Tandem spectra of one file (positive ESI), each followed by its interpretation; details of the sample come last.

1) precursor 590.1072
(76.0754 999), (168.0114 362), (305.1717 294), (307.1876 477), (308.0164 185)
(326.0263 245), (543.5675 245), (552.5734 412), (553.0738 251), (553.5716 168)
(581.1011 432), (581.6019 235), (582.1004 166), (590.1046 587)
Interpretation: Small ions: 76.0754 C3H10NO+. Retention time: 8.5 min.

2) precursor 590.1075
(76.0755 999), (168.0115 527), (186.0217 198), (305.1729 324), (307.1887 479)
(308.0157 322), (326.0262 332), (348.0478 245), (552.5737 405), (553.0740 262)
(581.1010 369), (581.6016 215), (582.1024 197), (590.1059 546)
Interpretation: Small ions: 76.0755 C3H10NO+. Retention time: 8.5 min.

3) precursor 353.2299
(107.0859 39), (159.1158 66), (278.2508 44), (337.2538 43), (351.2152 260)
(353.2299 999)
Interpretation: Ion formula probably C18H34NaO5+. Retention time: 8.5 min.

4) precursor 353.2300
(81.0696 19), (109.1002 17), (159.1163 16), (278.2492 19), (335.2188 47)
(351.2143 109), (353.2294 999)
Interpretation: Precursor loses H2O to 335.2188. Ion formula probably C18H34NaO5+. Retention time: 8.6 min.

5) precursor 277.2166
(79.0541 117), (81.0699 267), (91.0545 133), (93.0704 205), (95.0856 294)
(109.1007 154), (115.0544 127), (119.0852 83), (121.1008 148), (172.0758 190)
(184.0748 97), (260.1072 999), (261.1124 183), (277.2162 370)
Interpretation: Main product ions: 109.1007 C8H13+, 95.0856 C7H11+, 93.0704 C7H9+, 81.0699 C6H9+. The ion is C18H29O2+. Retention time: 8.6 min.
Ranked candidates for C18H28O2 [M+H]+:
  Bolandiol, CC12CCC3C4CCC(O)C=C4CCC3C1CCC2O (11%)
  other (89%)

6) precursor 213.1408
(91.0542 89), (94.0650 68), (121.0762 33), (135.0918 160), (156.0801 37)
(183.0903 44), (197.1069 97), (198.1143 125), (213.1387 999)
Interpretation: Small ions: 121.0762 C7H9N2+, 94.0650 C6H8N+. Retention time: 8.6 min.

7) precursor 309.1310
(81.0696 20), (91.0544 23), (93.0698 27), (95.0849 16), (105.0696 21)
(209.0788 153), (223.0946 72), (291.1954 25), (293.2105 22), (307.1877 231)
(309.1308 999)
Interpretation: Likely formula C14H22O6 ([M+Na]+, ion C14H22NaO6+). Retention time: 8.6 min.

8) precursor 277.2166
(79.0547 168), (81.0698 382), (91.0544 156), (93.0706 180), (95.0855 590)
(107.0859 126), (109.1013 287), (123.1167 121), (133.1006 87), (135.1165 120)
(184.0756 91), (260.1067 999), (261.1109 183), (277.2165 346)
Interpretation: Peaks explained: 109.1013 C8H13+, 95.0855 C7H11+, 81.0698 C6H9+. The ion is C18H29O2+. Retention time: 8.6 min.
Ranked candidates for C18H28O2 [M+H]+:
  Bolandiol, CC12CCC3C4CCC(O)C=C4CCC3C1CCC2O (11%)
  other (89%)

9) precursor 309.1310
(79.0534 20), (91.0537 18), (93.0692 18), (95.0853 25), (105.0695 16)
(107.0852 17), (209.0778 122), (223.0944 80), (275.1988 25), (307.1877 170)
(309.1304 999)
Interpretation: Likely formula C14H22O6 ([M+Na]+, ion C14H22NaO6+). Retention time: 8.7 min.

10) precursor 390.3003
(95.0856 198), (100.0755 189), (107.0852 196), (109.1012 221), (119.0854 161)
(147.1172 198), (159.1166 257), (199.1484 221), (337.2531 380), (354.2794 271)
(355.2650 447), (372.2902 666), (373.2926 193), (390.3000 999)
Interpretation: Precursor loses H2O to 372.2902, 2 H2O to 354.2794. Peaks explained: 372.2902 C24H38NO2+, 354.2794 C24H36NO+, 337.2531 C24H33O+, 199.1484 C15H19+, 159.1166 C12H15+, 109.1012 C8H13+. Likely formula C24H39NO3 ([M+H]+, ion C24H40NO3+). Likely class: Steroids and steroid derivatives. Retention time: 8.7 min.
Ranked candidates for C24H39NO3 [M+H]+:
  CC(CCC(N)=O)C1CCC2C3C(=O)CC4CC(O)CCC4(C)C3CCC12C (13%)
  CC(CCC(N)=O)C1CCC2C3CC(=O)C4CC(O)CCC4(C)C3CCC12C (in silico) (11%)
  other (76%)

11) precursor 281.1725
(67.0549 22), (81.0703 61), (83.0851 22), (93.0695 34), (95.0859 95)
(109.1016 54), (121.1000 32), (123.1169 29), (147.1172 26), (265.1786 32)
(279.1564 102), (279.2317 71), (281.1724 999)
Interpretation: Peaks explained: 109.1016 C8H13+, 95.0859 C7H11+, 81.0703 C6H9+. Likely formula C14H26O4 ([M+Na]+, ion C14H26NaO4+). Retention time: 8.7 min.
Ranked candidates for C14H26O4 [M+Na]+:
  Tetradecanedioic acid, O=C(O)CCCCCCCCCCCCC(=O)O (39%)
  other (61%)

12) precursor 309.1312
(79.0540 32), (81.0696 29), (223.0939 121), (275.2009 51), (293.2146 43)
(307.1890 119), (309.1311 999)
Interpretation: Likely formula C14H22O6 ([M+Na]+, ion C14H22NaO6+). Retention time: 8.8 min.

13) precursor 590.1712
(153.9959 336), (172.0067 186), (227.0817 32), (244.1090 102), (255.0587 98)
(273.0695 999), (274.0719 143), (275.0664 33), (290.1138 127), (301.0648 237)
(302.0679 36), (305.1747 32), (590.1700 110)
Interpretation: Fragments: 255.0587 C14H11N2OS+, 172.0067 C6H6NO3S+, 153.9959 C6H4NO2S+. Ion formula probably C29H28N5O7S+. Retention time: 8.9 min.

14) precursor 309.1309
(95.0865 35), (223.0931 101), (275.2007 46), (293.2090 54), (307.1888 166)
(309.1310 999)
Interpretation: The ion is C14H22NaO6+. This scan alone may not settle the call. Retention time: 8.9 min.

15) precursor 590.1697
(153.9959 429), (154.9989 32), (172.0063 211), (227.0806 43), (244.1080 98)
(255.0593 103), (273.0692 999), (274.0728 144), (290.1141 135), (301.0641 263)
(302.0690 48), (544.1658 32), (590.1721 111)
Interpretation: Ion formula probably C29H28N5O7S+. Retention time: 8.9 min.

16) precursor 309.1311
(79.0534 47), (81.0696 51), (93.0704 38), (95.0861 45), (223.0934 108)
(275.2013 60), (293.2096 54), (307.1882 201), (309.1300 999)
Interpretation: The ion is C14H22NaO6+. This scan alone may not settle the call. Retention time: 8.9 min.

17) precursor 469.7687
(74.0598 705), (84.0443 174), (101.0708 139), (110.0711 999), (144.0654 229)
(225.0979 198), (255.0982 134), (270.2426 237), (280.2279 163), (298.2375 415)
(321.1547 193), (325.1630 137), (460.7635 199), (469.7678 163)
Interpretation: Small ions: 144.0654 C6H10NO3+, 110.0711 C5H8N3+, 101.0708 C4H9N2O+, 84.0443 C4H6NO+, 74.0598 C3H8NO+. Possible markers: 110.0711 (histidine immonium), 84.0443 (glutamate or glutamine fragment). Retention time: 9.0 min.

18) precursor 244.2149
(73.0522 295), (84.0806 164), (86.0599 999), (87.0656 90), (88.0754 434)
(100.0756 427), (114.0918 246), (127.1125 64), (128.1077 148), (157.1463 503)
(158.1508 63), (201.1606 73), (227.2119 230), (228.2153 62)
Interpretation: No annotation. Retention time: 9.1 min.

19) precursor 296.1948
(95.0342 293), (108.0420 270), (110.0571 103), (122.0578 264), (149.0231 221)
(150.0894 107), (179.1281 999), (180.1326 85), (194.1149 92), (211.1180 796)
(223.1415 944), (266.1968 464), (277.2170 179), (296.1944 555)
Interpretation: Likely Fragin, CCCCCCCC(=O)NCC(C(C)C)[N+]([O-])=NO (C13H27N3O3, [M+Na]+). Another ion of the same compound would help confirm this. Retention time: 9.2 min.

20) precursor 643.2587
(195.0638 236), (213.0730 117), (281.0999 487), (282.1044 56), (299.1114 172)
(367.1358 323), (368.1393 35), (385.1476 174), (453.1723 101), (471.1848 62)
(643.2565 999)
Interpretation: Likely CC(O)CC(=O)OC(C)CC(=O)OC(C)CC(=O)OC(C)CC(=O)OC(C)CC(=O)OC(C)CC(=O)OC(C)CC(=O)O (C28H44O15, [M+Na]+). Likely class: Carboxylic acids and derivatives. Retention time: 9.2 min.
Ranked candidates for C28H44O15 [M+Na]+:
  CC(O)CC(=O)OC(C)CC(=O)OC(C)CC(=O)OC(C)CC(=O)OC(C)CC(=O)OC(C)CC(=O)OC(C)CC(=O)O (80%)
  other (20%)

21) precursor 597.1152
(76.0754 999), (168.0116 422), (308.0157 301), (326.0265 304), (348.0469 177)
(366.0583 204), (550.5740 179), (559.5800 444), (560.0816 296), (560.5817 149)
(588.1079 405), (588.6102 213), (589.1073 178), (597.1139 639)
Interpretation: Small ions: 76.0754 C3H10NO+. Retention time: 9.2 min.

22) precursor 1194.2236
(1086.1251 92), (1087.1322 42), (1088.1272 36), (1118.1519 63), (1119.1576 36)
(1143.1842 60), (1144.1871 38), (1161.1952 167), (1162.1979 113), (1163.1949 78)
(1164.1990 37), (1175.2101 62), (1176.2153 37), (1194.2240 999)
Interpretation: Precursor loses H2O to 1176.2153, CH4O to 1162.1979. Retention time: 9.2 min.

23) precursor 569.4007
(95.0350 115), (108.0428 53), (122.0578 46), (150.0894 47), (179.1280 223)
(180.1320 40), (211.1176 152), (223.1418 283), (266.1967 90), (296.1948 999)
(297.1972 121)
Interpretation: Peaks explained: 296.1948 C13H27N3NaO3+, 223.1418 C10H20N2NaO2+, 211.1176 C8H19O6+, 179.1280 C8H19O4+. Ion formula probably C26H54N6NaO6+. Retention time: 9.2 min.

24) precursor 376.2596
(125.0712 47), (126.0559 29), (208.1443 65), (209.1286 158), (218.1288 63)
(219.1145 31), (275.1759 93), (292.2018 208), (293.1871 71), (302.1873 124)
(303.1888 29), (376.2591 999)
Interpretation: Likely CC(C)(C)C(=O)Nc1cc(NC(=O)C(C)(C)C)cc(NC(=O)C(C)(C)C)c1 (C21H33N3O3, [M+H]+). Likely class: Benzene and substituted derivatives. Retention time: 9.4 min.
Ranked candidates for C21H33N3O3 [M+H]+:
  CC(C)(C)C(=O)Nc1cc(NC(=O)C(C)(C)C)cc(NC(=O)C(C)(C)C)c1 (71%)
  other (29%)

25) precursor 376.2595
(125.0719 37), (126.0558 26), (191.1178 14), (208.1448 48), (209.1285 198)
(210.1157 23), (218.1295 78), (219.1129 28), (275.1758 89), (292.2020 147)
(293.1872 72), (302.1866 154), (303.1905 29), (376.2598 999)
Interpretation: Likely CC(C)(C)C(=O)Nc1cc(NC(=O)C(C)(C)C)cc(NC(=O)C(C)(C)C)c1 (C21H33N3O3, [M+H]+). Likely class: Benzene and substituted derivatives. Retention time: 9.4 min.
Ranked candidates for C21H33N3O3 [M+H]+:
  CC(C)(C)C(=O)Nc1cc(NC(=O)C(C)(C)C)cc(NC(=O)C(C)(C)C)c1 (71%)
  other (29%)

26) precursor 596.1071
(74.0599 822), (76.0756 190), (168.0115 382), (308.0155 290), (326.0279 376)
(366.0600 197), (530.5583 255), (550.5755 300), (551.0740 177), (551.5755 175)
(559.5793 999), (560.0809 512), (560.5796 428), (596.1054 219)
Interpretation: Small ions: 76.0756 C3H10NO+, 74.0599 C3H8NO+. Retention time: 9.5 min.

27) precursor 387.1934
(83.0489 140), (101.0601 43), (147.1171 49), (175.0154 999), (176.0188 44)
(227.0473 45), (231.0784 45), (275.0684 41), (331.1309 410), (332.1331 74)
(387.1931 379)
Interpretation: Precursor loses C4H8 to 331.1309. Small ions: 83.0489 C5H7O+. Candidate ion formulas, none certain: C19H32O6P+ 0.55. Retention time: 9.9 min.

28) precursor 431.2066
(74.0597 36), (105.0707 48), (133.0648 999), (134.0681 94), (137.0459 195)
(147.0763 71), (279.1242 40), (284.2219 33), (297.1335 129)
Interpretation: Small ions: 147.0763 C5H11N2O3+, 137.0459 C5H5N4O+. Retention time: 10.0 min.

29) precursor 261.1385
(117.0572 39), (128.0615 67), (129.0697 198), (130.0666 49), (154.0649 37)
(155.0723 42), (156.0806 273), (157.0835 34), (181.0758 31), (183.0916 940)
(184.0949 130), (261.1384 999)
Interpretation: Precursor loses C6H6 to 183.0916. [M+H]+ of C18H16N2; a weak lead is 2,5-dibenzylpyrazine, c1ccc(Cc2cnc(Cc3ccccc3)cn2)cc1 or something close to it. Retention time: 10.3 min.
Ranked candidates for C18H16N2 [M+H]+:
  2,5-dibenzylpyrazine, c1ccc(Cc2cnc(Cc3ccccc3)cn2)cc1 (37%)
  4,6-dibenzylpyrimidine, c1ccc(Cc2cc(Cc3ccccc3)ncn2)cc1 (4%)
  other (59%)

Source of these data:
Organism: Burkholderia cenocepacia
MS platform: impact II
This injection: genotype: wild type; strain: K56-2; medium: synthetic CF sputum medium (SCFM2); method: positive mode, impact II
Study: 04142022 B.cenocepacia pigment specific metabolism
